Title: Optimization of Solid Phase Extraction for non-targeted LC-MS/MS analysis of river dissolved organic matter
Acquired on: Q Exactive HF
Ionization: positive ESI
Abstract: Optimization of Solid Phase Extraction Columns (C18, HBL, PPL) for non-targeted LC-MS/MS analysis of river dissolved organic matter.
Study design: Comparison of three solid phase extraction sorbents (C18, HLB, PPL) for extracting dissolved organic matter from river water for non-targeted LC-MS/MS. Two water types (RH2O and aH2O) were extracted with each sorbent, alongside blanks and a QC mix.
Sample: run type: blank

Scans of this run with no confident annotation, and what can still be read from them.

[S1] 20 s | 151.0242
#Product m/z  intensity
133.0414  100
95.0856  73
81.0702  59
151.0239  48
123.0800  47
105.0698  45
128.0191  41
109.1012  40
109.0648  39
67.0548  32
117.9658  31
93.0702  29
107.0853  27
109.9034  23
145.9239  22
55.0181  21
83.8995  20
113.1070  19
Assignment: No annotation.

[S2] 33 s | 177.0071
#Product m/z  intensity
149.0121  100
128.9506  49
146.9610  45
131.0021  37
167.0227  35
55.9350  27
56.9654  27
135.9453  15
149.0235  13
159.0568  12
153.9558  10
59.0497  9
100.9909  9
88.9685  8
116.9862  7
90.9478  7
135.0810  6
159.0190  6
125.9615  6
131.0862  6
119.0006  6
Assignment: Likely metal adduct ion.

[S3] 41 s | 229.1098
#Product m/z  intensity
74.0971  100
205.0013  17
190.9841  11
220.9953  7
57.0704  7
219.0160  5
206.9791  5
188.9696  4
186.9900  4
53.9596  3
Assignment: Fragments with one fitting formula: 74.0971 C4H12N+, 57.0704 C4H9+.
